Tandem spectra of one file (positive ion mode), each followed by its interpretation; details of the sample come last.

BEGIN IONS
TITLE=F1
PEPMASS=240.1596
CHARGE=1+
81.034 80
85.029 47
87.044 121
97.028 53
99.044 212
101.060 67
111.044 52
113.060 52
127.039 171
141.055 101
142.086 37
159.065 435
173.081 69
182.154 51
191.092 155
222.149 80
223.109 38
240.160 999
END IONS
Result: Composition C13H22NO3+; not identified further. Estimated probability 0.91. Observed at 118 s.
Peaks: 240.160 C13H22NO3+ (precursor); 222.149 C13H20NO2+ (loss of H2O); 182.154 C11H20NO+ (loss of C2H2O2); 142.086 C7H12NO2+ (loss of C6H10O); 141.055 C7H9O3+ (loss of C6H13N); 127.039 C6H7O3+ (loss of C7H15N); 113.060 C6H9O2+ (loss of C7H13NO); 111.044 C6H7O2+ (loss of C7H15NO); 101.060 C5H9O2+ (loss of C8H13NO); 99.044 C5H7O2+ (loss of C8H15NO); 97.028 C5H5O2+ (loss of C8H17NO); 87.044 C4H7O2+ (loss of C9H15NO); 85.029 C4H5O2+ (loss of C9H17NO); 81.034 C5H5O+ (loss of C8H17NO2)

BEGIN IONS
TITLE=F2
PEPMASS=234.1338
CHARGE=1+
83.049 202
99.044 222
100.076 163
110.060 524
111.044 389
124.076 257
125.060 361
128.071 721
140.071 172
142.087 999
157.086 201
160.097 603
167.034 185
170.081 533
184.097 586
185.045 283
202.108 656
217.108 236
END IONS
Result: [M+H]+ of C10H19NO5; a weak lead is N-(4-hydroxy-2,5-dimethoxy-6-methyloxan-3-yl)acetamide, COC1OC(C)C(OC)C(O)C1NC(C)=O or something close to it. Estimated probability 0.50. Observed at 112 s.
Peaks: 217.108 C10H17O5+ (loss of NH3); 202.108 C9H16NO4+ (loss of CH4O); 184.097 C9H14NO3+ (loss of CH6O2); 170.081 C8H12NO3+ (loss of C2H8O2); 160.097 C7H14NO3+ (loss of C3H6O2); 157.086 C8H13O3+ (loss of C2H7NO2); 142.087 C7H12NO2+ (loss of C3H8O3); 140.071 C7H10NO2+ (loss of C3H10O3); 128.071 C6H10NO2+ (loss of C4H10O3); 125.060 C7H9O2+ (loss of C3H11NO3); 124.076 C7H10NO+ (loss of C3H10O4); 111.044 C6H7O2+ (loss of C4H13NO3); 110.060 C6H8NO+ (loss of C4H12O4); 100.076 C5H10NO+ (loss of C5H10O4); 99.044 C5H7O2+ (loss of C5H13NO3); 83.049 C5H7O+ (loss of C5H13NO4)

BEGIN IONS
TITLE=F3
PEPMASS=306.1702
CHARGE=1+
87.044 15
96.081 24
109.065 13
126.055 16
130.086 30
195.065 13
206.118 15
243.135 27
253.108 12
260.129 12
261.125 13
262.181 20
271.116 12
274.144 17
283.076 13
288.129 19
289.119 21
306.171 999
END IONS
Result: Ion formula probably C17H24NO4+. Estimated probability 0.78. Observed at 113 s.
Peaks: 306.171 C17H24NO4+ (precursor); 274.144 C16H20NO3+ (loss of CH4O); 262.181 C16H24NO2+ (loss of CO2); 260.129 C15H18NO3+ (loss of C2H6O); 206.118 C12H16NO2+ (loss of C5H8O2); 195.065 C10H11O4+ (loss of C7H13N); 130.086 C6H12NO2+ (loss of C11H12O2); 126.055 C6H8NO2+ (loss of C11H16O2); 109.065 C7H9O+ (loss of C10H15NO3); 96.081 C6H10N+; 87.044 C4H7O2+

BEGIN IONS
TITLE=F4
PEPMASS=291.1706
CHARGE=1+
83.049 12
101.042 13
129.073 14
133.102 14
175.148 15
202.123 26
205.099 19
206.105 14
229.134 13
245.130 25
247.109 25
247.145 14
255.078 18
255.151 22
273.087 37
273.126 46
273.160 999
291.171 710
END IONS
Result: [M+H]+ of C16H22N2O3; a weak lead is Procaterol, CCC(NC(C)C)C(O)c1ccc(O)c2nc(O)ccc12 or something close to it. Estimated probability 0.62. Observed at 117 s.
Peaks: 291.171 C16H23N2O3+ (precursor); 273.160 C16H21N2O2+ (loss of H2O)
Candidates for C16H22N2O3 [M+H]+, with the chance of each: Procaterol, CCC(NC(C)C)C(O)c1ccc(O)c2nc(O)ccc12 (0.39); CC1CC23NC4CCN2C(=O)CCC32C(CC(=O)C42)C1O (in silico) (0.03); none of these (0.58)

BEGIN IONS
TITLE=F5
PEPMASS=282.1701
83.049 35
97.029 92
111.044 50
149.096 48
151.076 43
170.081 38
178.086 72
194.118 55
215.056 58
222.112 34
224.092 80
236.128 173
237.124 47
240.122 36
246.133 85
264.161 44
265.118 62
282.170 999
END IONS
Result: Likely formula C15H23NO4 ([M+H]+, ion C15H24NO4+). Estimated probability 0.76. Observed at 111 s.
Peaks: 282.170 C15H24NO4+ (precursor); 240.122 C12H18NO4+ (loss of C3H6); 236.128 C13H18NO3+ (loss of C2H6O); 224.092 C11H14NO4+ (loss of C4H10); 222.112 C12H16NO3+ (loss of C3H8O); 194.118 C11H16NO2+ (loss of C4H8O2); 178.086 C10H12NO2+ (loss of C5H12O2); 170.081 C8H12NO3+ (loss of C7H12O); 151.076 C9H11O2+ (loss of C6H13NO2); 149.096 C10H13O+ (loss of C5H11NO3); 111.044 C6H7O2+ (loss of C9H17NO2); 97.029 C5H5O2+ (loss of C10H19NO2); 83.049 C5H7O+ (loss of C10H17NO3)

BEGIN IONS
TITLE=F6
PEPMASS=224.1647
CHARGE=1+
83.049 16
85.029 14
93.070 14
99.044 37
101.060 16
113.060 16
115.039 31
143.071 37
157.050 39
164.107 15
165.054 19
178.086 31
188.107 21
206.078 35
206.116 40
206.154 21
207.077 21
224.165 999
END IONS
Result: Ion formula probably C13H22NO2+. This spectrum alone may not be enough to confirm it. Observed at 121 s.

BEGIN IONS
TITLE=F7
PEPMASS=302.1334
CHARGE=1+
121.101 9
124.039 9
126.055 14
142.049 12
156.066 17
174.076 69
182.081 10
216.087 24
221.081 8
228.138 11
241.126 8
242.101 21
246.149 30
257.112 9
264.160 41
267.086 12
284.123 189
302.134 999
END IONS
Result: Mass differences fit H2O to 284.123. Low-mass fragments fit 174.076 C7H12NO4+, 156.066 C7H10NO3+, 126.055 C6H8NO2+, 121.101 C9H13+. Observed at 111 s.

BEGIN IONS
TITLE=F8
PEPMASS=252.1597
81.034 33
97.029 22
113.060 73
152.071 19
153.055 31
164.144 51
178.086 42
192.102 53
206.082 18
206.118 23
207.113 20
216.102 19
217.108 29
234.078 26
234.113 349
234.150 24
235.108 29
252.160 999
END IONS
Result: Ion formula probably C14H22NO3+. Observed at 119 s.

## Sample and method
Source given for the study: Ocean Environmental Samples
MS platform: Q Exactive
Study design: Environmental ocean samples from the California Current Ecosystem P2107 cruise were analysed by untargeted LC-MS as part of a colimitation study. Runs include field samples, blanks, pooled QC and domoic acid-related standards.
Method: Q Exactive
Dataset: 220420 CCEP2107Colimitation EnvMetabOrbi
Keywords: Ocean
